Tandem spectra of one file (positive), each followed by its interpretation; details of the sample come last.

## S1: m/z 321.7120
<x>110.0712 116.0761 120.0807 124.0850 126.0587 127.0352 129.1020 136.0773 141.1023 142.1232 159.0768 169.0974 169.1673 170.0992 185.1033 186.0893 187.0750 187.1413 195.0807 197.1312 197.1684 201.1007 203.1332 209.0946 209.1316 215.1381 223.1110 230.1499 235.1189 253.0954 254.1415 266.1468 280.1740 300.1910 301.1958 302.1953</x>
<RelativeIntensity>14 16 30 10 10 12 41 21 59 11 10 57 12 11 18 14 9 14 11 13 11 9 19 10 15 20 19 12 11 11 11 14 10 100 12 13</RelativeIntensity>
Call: Small ions: 120.0807 C8H10N+, 110.0712 C5H8N3+. Possible markers: 120.0807 (phenylalanine immonium). RT = 159 s

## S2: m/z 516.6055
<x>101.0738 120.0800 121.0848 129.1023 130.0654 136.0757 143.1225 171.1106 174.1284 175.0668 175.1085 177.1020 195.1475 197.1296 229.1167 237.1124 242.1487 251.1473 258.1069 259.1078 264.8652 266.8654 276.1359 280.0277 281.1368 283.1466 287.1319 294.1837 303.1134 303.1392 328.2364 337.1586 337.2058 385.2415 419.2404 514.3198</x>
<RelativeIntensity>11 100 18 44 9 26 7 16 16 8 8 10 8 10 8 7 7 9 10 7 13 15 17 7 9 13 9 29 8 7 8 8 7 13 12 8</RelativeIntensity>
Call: Small ions: 174.1284 C12H16N+, 136.0757 C8H10NO+, 130.0654 C9H8N+, 129.1023 C6H13N2O+. Possible markers: 136.0757 (tyrosine immonium). RT = 217 s

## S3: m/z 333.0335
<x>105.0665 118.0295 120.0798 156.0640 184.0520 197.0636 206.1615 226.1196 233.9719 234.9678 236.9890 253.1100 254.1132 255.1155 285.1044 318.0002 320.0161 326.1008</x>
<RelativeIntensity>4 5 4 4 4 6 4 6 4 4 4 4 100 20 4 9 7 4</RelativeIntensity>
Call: Ion formula probably C14H14BrN4O+. This scan alone may not settle the call. Much of the strong signal is not assigned to this ion. RT = 234 s

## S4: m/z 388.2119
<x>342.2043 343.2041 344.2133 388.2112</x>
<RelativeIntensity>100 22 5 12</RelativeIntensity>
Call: Ion formula probably C22H30NO5+. This scan alone may not settle the call. RT = 307 s

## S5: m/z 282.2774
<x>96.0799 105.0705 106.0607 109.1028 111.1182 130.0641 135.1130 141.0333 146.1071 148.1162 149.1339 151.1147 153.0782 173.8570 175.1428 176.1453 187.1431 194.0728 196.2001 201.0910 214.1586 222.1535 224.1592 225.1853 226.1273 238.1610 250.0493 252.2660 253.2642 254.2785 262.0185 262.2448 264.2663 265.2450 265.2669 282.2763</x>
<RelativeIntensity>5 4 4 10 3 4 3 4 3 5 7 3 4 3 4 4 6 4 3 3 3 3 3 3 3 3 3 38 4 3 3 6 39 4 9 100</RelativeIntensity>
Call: Neutral losses: H2O to 264.2663, CH2O to 252.2660. RT = 341 s

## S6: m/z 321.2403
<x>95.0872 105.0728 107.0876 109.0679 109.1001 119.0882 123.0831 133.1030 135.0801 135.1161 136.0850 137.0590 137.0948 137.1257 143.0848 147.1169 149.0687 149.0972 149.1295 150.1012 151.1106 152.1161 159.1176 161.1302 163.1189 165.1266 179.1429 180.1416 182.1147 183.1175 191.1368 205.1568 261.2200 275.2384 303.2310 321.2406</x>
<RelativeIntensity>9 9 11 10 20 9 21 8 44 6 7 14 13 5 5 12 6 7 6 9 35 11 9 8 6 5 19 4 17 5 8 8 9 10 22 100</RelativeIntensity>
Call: Ion formula probably C18H34NaO3+. The call may need more than this one scan. RT = 370 s

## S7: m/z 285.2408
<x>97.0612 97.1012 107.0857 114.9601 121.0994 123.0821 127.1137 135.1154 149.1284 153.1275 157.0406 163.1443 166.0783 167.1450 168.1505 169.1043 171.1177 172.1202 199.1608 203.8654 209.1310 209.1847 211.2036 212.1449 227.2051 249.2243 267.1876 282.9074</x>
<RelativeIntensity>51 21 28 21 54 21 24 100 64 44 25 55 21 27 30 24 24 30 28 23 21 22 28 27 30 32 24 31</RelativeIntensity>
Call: Small ions: 153.1275 C10H17O+, 97.1012 C7H13+. RT = 393 s

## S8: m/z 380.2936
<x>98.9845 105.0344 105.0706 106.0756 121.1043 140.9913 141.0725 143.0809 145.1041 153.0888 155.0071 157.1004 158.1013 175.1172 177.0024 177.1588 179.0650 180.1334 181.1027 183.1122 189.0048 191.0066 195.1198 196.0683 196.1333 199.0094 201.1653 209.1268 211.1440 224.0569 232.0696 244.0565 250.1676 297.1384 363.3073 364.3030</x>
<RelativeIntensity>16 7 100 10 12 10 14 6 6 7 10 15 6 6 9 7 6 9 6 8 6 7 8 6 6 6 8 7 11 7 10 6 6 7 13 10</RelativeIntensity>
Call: Small ions: 105.0706 C8H9+. RT = 442 s

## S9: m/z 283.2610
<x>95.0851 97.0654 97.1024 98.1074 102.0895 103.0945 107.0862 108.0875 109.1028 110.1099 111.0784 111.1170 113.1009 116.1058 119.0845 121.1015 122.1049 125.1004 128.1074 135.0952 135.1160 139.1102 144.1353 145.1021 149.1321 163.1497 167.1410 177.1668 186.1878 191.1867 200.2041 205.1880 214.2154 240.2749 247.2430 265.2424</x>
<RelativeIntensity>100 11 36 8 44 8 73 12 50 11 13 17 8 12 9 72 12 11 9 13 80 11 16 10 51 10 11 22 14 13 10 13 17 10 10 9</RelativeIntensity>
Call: Small ions: 95.0851 C7H11+. RT = 467 s

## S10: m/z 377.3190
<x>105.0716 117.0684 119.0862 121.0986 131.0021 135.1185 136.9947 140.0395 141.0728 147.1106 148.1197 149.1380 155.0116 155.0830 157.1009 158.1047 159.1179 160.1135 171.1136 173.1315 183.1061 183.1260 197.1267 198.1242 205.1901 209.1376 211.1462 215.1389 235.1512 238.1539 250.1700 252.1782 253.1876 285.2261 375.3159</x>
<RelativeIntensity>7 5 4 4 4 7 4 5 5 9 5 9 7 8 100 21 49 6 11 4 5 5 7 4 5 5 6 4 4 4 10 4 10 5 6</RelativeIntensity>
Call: Ion formula probably C28H41+. This scan alone may not settle the call. RT = 481 s.
Peak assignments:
159.1179 = C12H15+
157.1009 = C12H13+
119.0862 = C9H11+

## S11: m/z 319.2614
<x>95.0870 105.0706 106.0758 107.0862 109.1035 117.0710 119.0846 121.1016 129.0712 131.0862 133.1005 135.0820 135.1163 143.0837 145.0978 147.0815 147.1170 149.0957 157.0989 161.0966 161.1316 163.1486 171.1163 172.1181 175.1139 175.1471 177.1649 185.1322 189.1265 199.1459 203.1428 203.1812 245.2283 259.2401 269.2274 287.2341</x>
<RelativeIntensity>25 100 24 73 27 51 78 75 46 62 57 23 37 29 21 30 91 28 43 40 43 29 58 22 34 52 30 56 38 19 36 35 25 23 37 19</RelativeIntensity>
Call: Neutral losses: CH4O to 287.2341, C2H4O2 to 259.2401. Small ions: 147.1170 C11H15+, 145.0978 C6H13N2O2+, 135.1163 C10H15+, 107.0862 C8H11+, 105.0706 C8H9+. RT = 487 s

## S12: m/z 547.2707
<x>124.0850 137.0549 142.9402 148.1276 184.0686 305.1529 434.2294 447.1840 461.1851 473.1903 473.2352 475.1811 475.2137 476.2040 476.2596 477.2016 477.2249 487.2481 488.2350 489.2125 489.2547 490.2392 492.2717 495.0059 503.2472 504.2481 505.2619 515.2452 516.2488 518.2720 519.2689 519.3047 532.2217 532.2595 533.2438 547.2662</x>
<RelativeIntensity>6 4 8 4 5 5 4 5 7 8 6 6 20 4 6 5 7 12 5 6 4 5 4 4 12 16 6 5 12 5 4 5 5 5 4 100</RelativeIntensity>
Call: Neutral losses: CH4O to 515.2452, C2H4O2 to 487.2481. RT = 500 s

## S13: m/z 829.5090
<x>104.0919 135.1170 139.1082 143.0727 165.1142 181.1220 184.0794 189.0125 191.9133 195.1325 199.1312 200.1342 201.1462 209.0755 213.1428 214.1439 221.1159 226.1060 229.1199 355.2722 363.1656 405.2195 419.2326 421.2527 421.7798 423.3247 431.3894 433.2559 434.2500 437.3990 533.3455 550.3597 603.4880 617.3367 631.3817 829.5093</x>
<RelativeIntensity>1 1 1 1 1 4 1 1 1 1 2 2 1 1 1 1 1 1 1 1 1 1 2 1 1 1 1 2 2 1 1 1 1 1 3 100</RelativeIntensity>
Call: Ion formula probably C45H74NaO12+. RT = 534 s

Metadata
Study organism: Coral
Acquired on: Q Exactive
Project: Coral Organelles
MassIVE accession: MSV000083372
